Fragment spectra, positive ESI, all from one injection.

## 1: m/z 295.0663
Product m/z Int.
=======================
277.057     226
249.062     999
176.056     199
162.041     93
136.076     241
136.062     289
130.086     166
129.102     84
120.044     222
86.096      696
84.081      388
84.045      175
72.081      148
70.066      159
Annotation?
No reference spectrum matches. Formula: undetermined. Precursor loses H2O to 277.057, CH2O2 to 249.062. Small ions: 86.096 C5H12N+, 84.081 C5H10N+, 84.045 C4H6NO+, 72.081 C4H10N+, 70.066 C4H8N+. Often a marker: 86.096 (leucine or isoleucine immonium), 84.081 (lysine or pipecolate immonium), 84.045 (glutamate or glutamine fragment); isomers are possible. Retention 2.1 min.

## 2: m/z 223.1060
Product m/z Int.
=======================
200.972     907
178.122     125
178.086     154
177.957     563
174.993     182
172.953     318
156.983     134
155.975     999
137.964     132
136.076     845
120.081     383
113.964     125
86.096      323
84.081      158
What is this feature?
Ion formula probably C9H16N2NaO3+. This ion alone may not settle the call. Some main peaks are unassigned, so the spectrum may be mixed. Retention 1.1 min.

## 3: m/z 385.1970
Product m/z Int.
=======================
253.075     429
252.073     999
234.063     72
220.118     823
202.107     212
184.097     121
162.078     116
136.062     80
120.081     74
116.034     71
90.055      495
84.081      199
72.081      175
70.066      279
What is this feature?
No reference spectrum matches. Formula: undetermined. Small ions: 120.081 C8H10N+, 116.034 C4H6NO3+, 90.055 C3H8NO2+, 84.081 C5H10N+, 72.081 C4H10N+, 70.066 C4H8N+. Often a marker: 84.081 (lysine or pipecolate immonium), 70.066 (proline immonium); isomers are possible. Retention 0.5 min.
